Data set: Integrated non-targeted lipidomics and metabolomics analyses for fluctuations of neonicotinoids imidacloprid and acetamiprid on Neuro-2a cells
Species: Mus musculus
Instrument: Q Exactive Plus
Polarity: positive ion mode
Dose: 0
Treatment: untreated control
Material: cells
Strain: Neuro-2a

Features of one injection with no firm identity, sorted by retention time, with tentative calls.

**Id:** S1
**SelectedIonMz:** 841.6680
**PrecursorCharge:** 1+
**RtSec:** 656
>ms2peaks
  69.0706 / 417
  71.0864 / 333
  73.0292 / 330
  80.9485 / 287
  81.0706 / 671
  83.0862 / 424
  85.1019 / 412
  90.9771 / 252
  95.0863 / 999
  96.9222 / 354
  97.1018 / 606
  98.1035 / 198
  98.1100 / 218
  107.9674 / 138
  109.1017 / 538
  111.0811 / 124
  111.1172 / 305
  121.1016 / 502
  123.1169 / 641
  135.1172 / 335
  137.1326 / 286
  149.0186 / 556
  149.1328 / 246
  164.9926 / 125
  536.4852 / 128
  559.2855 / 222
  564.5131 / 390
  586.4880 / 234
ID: Best ion formula, uncertain: C51H94KO6+.

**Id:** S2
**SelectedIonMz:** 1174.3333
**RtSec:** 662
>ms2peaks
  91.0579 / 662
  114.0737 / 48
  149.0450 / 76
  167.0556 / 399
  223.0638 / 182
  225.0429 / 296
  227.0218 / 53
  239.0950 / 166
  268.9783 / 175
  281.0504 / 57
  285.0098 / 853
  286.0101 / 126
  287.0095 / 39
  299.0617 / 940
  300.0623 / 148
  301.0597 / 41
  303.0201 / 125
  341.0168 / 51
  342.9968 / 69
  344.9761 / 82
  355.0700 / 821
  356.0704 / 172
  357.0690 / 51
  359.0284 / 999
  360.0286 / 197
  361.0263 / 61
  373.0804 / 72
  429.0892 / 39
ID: Reads as siloxane background ion. Confidence 0.95.

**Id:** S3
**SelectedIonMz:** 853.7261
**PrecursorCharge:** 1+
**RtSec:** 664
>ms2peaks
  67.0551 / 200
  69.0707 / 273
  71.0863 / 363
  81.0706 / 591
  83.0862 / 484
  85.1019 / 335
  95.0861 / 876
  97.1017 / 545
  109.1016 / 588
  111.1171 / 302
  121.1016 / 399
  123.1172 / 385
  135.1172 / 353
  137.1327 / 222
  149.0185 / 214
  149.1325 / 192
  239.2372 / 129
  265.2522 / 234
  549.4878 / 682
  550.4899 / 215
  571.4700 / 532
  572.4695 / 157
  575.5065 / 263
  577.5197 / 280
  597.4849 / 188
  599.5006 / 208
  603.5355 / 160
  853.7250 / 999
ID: Assigned ions: 109.1016 C8H13+, 97.1017 C7H13+, 95.0861 C7H11+, 81.0706 C6H9+. Best ion formula, uncertain: C53H98NaO6+.

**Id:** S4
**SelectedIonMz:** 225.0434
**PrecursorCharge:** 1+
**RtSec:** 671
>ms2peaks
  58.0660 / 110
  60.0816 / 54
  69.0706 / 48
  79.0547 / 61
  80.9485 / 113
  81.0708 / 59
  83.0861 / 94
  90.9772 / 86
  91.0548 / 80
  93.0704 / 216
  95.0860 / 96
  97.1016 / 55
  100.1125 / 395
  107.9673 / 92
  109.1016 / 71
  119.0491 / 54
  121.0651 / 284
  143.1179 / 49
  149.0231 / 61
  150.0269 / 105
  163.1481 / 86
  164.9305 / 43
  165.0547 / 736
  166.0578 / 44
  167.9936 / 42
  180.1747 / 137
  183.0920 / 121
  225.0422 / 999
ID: By mass alone: 121.0651 C8H9O+, 93.0704 C7H9+, 91.0548 C7H7+, 83.0861 C6H11+, 81.0708 C6H9+, 79.0547 C6H7+, 69.0706 C5H9+. Formula: undetermined. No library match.

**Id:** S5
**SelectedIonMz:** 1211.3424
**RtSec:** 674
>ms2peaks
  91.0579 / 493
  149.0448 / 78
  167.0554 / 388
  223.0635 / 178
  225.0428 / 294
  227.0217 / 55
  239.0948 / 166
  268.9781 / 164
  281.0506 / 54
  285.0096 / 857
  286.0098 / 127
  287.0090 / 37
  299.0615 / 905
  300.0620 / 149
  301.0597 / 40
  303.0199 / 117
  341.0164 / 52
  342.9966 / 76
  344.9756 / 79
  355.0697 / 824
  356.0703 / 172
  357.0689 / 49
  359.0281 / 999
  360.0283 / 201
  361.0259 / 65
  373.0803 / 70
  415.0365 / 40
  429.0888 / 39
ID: Reads as siloxane background ion. Confidence 0.95.

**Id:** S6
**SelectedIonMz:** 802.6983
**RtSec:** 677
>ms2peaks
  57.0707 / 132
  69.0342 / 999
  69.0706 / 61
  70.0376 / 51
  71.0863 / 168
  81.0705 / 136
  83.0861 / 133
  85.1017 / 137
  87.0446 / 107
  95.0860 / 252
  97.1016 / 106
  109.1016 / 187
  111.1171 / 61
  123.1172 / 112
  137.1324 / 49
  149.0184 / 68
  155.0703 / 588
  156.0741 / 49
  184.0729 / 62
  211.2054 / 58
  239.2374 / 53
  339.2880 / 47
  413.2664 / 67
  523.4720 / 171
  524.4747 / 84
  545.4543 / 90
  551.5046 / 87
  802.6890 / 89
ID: By mass alone: 109.1016 C8H13+, 95.0860 C7H11+, 85.1017 C6H13+, 83.0861 C6H11+, 81.0705 C6H9+, 71.0863 C5H11+, 69.0342 C4H5O+, 57.0707 C4H9+. Formula: undetermined. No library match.

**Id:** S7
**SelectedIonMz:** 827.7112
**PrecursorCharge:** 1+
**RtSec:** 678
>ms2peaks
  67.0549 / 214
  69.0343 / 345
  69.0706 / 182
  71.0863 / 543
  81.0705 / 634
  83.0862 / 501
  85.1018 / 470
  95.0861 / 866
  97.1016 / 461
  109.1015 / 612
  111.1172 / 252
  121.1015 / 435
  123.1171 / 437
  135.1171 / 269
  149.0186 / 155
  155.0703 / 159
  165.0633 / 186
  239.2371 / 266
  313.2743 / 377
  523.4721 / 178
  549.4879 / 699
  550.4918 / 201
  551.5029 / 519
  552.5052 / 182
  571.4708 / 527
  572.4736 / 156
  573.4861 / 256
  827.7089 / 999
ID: Best ion formula, uncertain: C51H96NaO6+. A better scan would help confirm this. Confidence 0.72.

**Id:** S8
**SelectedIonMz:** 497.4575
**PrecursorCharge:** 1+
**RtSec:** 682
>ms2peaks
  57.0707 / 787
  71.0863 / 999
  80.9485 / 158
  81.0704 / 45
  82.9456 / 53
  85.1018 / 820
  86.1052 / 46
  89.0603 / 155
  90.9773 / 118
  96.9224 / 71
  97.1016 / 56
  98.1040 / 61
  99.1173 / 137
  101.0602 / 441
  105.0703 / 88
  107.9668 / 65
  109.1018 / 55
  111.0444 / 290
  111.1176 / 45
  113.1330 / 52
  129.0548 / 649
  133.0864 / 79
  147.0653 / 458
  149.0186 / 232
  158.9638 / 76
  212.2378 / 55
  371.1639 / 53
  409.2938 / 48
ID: Ranked ion formulas (unconfirmed): C31H61O4+ (score 0.74, explains 76%). Top candidate: [M+H]+ of C31H60O4. Assuming C31H61O4+: peaks explained: 85.1018 C6H13+, 71.0863 C5H11+. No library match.

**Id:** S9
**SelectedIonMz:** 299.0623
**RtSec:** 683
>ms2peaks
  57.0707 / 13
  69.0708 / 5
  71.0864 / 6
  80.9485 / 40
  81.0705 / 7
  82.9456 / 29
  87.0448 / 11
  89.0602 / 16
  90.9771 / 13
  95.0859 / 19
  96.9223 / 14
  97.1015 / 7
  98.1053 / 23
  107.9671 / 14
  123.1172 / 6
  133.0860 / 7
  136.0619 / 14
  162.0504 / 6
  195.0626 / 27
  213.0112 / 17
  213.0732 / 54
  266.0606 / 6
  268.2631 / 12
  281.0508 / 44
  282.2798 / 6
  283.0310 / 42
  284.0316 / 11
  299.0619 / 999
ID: By mass alone: 97.1015 C7H13+, 95.0859 C7H11+, 89.0602 C4H9O2+, 87.0448 C4H7O2+, 81.0705 C6H9+, 71.0864 C5H11+, 69.0708 C5H9+, 57.0707 C4H9+. Commonly read as 89.0602 (polyethylene glycol unit), though other structures fit. Formula: undetermined. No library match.

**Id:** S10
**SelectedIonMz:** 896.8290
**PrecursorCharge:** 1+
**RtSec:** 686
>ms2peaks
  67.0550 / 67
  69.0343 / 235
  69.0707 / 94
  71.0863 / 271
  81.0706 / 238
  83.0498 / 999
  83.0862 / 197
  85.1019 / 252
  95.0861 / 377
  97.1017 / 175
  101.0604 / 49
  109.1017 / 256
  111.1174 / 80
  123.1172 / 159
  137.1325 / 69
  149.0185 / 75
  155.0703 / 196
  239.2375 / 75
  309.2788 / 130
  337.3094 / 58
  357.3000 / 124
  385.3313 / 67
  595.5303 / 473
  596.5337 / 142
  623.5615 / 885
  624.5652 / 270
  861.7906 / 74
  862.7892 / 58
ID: By mass alone: 109.1017 C8H13+, 95.0861 C7H11+, 85.1019 C6H13+, 83.0862 C6H11+, 83.0498 C5H7O+, 81.0706 C6H9+, 71.0863 C5H11+, 69.0343 C4H5O+. Formula: undetermined. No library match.

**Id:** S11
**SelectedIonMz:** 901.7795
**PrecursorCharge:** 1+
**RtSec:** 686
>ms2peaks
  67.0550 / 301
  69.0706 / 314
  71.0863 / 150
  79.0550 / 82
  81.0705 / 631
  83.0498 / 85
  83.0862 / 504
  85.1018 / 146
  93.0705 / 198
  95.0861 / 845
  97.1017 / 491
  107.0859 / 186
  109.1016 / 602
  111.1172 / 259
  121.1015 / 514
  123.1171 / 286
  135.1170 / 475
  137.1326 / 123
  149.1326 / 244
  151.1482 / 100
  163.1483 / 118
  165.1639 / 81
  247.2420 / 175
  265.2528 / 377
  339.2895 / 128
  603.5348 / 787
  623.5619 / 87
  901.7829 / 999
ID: By mass alone: 135.1170 C10H15+, 121.1015 C9H13+, 109.1016 C8H13+, 97.1017 C7H13+, 95.0861 C7H11+, 83.0862 C6H11+, 81.0705 C6H9+, 69.0706 C5H9+. Formula: undetermined. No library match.

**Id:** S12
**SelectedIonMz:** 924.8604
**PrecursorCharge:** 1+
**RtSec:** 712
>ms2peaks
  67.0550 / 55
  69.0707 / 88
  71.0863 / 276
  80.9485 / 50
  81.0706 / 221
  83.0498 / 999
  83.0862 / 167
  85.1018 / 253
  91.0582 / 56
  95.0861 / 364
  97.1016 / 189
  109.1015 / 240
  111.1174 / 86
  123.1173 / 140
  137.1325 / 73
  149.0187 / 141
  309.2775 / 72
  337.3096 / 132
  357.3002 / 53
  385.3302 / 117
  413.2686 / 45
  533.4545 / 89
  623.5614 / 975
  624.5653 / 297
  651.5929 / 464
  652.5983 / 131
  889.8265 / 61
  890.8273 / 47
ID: By mass alone: 109.1015 C8H13+, 97.1016 C7H13+, 95.0861 C7H11+, 85.1018 C6H13+, 83.0862 C6H11+, 83.0498 C5H7O+, 81.0706 C6H9+, 71.0863 C5H11+. Formula: undetermined. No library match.

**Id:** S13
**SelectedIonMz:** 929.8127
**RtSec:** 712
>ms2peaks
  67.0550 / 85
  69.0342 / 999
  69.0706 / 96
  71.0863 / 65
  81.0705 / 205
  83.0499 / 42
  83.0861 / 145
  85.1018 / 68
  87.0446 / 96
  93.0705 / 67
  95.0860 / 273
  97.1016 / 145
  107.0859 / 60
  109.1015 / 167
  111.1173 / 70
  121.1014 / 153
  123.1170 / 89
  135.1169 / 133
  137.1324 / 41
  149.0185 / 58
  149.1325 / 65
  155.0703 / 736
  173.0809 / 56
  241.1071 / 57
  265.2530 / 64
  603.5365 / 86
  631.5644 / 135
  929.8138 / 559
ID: By mass alone: 135.1169 C10H15+, 121.1014 C9H13+, 109.1015 C8H13+, 97.1016 C7H13+, 95.0860 C7H11+, 83.0861 C6H11+, 81.0705 C6H9+, 69.0342 C4H5O+. Formula: undetermined. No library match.

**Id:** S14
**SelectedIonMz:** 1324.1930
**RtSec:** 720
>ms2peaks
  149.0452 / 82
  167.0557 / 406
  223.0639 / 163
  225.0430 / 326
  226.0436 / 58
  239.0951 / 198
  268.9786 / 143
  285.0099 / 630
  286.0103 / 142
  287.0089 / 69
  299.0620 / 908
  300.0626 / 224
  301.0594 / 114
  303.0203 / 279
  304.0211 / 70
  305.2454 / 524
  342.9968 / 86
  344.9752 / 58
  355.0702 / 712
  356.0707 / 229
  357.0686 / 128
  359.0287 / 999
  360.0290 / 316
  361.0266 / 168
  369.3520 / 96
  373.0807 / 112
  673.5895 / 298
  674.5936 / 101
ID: Reads as siloxane background ion. Confidence 0.95.

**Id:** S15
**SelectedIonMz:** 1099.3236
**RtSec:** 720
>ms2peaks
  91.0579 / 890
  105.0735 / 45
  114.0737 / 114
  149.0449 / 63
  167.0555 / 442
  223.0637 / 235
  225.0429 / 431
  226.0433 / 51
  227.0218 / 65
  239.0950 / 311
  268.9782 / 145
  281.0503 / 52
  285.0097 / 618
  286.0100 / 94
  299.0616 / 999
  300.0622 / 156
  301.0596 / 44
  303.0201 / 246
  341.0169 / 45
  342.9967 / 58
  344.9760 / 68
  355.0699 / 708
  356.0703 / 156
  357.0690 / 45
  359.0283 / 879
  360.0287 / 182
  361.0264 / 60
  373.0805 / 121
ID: Reads as siloxane background ion. Confidence 0.95.
